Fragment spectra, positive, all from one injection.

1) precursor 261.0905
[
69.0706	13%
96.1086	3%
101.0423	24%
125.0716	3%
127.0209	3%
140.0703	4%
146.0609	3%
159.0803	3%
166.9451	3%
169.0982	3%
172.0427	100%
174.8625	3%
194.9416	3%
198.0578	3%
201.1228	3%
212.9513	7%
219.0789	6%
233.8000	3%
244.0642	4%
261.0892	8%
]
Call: C10H17N2O4S+; most likely C10H16N2O4S as [M+H]+. No structure assigned. Likely class: Carboxylic acids and derivatives. Estimated probability 0.89. RT 68 s.
Peak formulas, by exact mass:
69.0706: C5H9+
101.0423: C5H9S+
172.0427: C7H10NO2S+ (C3H7NO2 lost)
244.0642: C10H14NO4S+ (NH3 lost)
261.0892: C10H17N2O4S+ precursor

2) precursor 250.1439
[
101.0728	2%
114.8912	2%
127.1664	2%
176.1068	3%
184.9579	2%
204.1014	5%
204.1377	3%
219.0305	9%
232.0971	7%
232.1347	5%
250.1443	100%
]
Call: Best ion formula, uncertain: C14H20NO3+. RT 66 s.

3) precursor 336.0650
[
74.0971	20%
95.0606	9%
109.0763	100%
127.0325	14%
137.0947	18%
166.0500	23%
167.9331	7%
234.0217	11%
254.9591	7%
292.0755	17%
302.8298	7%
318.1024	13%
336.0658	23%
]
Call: Best ion formula, uncertain: C14H14N3O5S+. Estimated probability 0.53. RT 68 s.
Peak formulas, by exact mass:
95.0606: C5H7N2+
109.0763: C6H9N2+
127.0325: C5H7N2S+
166.0500: C8H8NO3+
234.0217: C11H8NO3S+
292.0755: C13H14N3O3S+ (CO2 lost)
336.0658: C14H14N3O5S+ precursor

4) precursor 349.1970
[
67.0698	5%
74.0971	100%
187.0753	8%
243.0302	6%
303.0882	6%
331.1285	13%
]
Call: Best ion formula, uncertain: C15H29N2O7+. This ion alone may not settle the call. Estimated probability 0.76. RT 70 s.
Peak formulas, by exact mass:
74.0971: C4H12N+
187.0753: C12H11O2+

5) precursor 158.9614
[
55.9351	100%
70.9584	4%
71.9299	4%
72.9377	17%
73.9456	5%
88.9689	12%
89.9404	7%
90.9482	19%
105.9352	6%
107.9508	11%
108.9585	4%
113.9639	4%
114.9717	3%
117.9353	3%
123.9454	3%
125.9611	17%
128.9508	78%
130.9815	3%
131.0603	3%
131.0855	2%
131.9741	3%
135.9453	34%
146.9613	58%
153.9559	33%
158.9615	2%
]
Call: Reads as inorganic or metal-containing ion. Estimated probability 0.80. RT 68 s.

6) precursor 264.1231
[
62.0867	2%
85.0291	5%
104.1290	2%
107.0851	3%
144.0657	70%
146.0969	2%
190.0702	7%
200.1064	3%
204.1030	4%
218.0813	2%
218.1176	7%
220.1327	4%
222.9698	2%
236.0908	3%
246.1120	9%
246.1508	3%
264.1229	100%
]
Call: C14H18NO4+; most likely C14H17NO4 as [M+H]+. No structure assigned. Estimated probability 0.76. RT 68 s.
Possible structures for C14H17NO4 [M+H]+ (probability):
2-morpholin-4-yl-4-oxo-4-phenylbutanoic acid, O=C(CC(C(=O)O)N1CCOCC1)c1ccccc1: 31%
other: 69%
Peak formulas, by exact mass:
85.0291: C4H5O2+
144.0657: C6H10NO3+
204.1030: C12H14NO2+ (C2H4O2 lost)
218.1176: C13H16NO2+ (CH2O2 lost)
264.1229: C14H18NO4+ precursor

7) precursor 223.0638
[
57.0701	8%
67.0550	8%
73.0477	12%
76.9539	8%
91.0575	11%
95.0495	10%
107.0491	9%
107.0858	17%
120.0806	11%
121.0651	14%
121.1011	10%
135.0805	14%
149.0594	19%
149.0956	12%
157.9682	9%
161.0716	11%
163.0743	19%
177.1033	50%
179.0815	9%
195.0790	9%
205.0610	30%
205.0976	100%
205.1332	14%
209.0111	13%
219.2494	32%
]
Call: Low-mass fragments fit 135.0805 C9H11O+, 121.0651 C8H9O+, 107.0858 C8H11+, 107.0491 C7H7O+, 95.0495 C6H7O+, 57.0701 C4H9+. Formula: undetermined. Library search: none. RT 66 s.

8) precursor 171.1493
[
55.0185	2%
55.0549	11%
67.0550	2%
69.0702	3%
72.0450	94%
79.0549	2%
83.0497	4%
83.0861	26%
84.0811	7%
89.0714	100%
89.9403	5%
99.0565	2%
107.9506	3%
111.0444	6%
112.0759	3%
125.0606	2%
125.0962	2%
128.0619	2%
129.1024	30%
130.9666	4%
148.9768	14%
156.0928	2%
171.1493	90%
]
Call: C9H19N2O+; most likely C9H18N2O as [M+H]+. No structure assigned. Estimated probability 0.88. RT 69 s.
Possible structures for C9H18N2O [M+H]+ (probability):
3-Cyclohexyl-1,1-dimethylurea, CN(C)C(=O)NC1CCCCC1: 14%
other: 86%
Peak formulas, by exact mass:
55.0549: C4H7+
72.0450: C3H6NO+ (C6H13N lost)
83.0497: C5H7O+ (C4H12N2 lost)
83.0861: C6H11+ (C3H8N2O lost)
84.0811: C5H10N+ (C4H9NO lost)
89.0714: C3H9N2O+ (C6H10 lost)
129.1024: C6H13N2O+ (C3H6 lost)
171.1493: C9H19N2O+ precursor

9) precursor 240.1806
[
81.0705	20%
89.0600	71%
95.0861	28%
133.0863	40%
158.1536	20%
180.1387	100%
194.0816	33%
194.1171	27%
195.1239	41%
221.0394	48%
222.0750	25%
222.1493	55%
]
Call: Composition C10H26NO5+; not identified further. A better scan would help confirm this. RT 68 s.

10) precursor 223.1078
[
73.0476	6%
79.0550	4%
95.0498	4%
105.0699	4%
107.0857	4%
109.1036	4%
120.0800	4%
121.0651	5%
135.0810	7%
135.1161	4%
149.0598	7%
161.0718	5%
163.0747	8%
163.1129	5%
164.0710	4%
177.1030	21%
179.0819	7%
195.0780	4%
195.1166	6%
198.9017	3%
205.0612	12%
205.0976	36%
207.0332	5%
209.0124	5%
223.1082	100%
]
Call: Best ion formula, uncertain: C11H15N2O3+. Estimated probability 0.74. RT 65 s.
Peak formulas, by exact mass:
79.0550: C6H7+
95.0498: C6H7O+
105.0699: C8H9+
107.0857: C8H11+
121.0651: C8H9O+
135.0810: C9H11O+ (C2H4N2O2 lost)
149.0598: C9H9O2+ (C2H6N2O lost)
161.0718: C9H9N2O+ (C2H6O2 lost)
164.0710: C9H10NO2+ (C2H5NO lost)
177.1030: C10H13N2O+ (CH2O2 lost)
179.0819: C9H11N2O2+ (C2H4O lost)
205.0976: C11H13N2O2+ (H2O lost)
223.1082: C11H15N2O3+ precursor

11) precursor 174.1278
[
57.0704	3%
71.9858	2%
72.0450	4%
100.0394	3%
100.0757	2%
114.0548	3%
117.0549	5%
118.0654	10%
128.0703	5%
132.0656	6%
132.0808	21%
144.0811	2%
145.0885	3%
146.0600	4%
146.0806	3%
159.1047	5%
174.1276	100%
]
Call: Composition C12H16N+; not identified further. A better scan would help confirm this. Estimated probability 0.94. RT 65 s.
Possible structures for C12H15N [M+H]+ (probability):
2,2,4-Trimethyl-1,2-dihydroquinoline, CC1=CC(C)(C)Nc2ccccc21: 9%
3-(2-methylpropyl)-1H-indole, CC(C)Cc1c[nH]c2ccccc12: 3%
3-butyl-1H-indole, CCCCc1c[nH]c2ccccc12: 3%
other: 85%
Peak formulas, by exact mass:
57.0704: C4H9+
118.0654: C8H8N+ (C4H8 lost)
132.0808: C9H10N+ (C3H6 lost)
144.0811: C10H10N+ (C2H6 lost)
145.0885: C10H11N+•
159.1047: C11H13N+•
174.1276: C12H16N+ precursor

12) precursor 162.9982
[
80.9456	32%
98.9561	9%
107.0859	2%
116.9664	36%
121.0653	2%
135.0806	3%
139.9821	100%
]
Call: Reads as inorganic or metal-containing ion. Estimated probability 0.80. RT 69 s.

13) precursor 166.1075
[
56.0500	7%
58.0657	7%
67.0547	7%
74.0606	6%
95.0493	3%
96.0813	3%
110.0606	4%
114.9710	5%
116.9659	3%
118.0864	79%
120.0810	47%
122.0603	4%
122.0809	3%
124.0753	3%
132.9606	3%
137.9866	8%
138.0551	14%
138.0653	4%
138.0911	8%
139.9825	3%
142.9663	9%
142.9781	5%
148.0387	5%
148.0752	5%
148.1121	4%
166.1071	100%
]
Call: Composition C6H16NO4+; not identified further. RT 71 s.

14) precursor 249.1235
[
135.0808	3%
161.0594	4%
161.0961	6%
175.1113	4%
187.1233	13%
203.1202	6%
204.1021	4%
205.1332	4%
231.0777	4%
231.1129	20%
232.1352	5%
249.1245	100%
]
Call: Best ion formula, uncertain: C13H17N2O3+. Estimated probability 0.89. RT 67 s.
Possible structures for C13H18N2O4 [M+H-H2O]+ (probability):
jenamidine B, CC(=CC(C)O)C1=CC(=O)N2CCCC(=O)C2(O)N1: 14%
other: 86%
Peak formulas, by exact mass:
135.0808: C9H11O+
161.0594: C10H9O2+ (C3H8N2O lost)
161.0961: C11H13O+ (C2H4N2O2 lost)
175.1113: C12H15O+ (CH2N2O2 lost)
187.1233: C12H15N2+ (CH2O3 lost)
204.1021: C12H14NO2+ (CH3NO lost)
205.1332: C12H17N2O+ (CO2 lost)
231.1129: C13H15N2O2+ (H2O lost)
249.1245: C13H17N2O3+ precursor

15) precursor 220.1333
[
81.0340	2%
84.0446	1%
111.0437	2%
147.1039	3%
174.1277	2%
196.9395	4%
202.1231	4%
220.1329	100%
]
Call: C13H18NO2+; most likely C13H17NO2 as [M+H]+. No structure assigned. Estimated probability 0.73. RT 69 s.
Peak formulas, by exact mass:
81.0340: C5H5O+
84.0446: C4H6NO+
111.0437: C6H7O2+
147.1039: C10H13N+•
174.1277: C12H16N+ (CH2O2 lost)
202.1231: C13H16NO+ (H2O lost)
220.1329: C13H18NO2+ precursor

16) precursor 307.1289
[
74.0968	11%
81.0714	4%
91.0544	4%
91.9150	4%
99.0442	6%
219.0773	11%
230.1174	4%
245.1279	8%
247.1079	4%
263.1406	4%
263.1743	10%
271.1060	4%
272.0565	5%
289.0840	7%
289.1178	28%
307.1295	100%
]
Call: C15H19N2O5+; most likely C15H18N2O5 as [M+H]+. No structure assigned. RT 65 s.

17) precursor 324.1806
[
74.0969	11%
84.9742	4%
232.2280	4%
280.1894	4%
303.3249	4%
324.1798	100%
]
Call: Best ion formula, uncertain: C17H26NO5+. RT 66 s.

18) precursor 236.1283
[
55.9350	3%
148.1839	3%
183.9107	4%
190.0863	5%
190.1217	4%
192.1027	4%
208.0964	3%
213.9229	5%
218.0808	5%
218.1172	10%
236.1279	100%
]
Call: Composition C13H18NO3+; not identified further. RT 65 s.

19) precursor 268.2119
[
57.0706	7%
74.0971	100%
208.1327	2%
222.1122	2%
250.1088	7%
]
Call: Best ion formula, uncertain: C12H30NO5+. Estimated probability 0.58. RT 67 s.
Peak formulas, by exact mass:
57.0706: C4H9+

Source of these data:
Source given for the study: environmental samples
Mass spectrometer: Q Exactive HF
Preparation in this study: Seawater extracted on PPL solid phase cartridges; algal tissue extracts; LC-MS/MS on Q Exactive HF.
Setting: kelp forest site 2
Material: seawater dissolved organic matter
Water position: Mid_water
Extract: PPL solid phase extraction
Project: Non-targeted Metabolomics from Kelp Forest Dissolved Organic Matter
Keywords: Dissolved Organic Matter, DOM, Metabolomics, Kelp, Algae
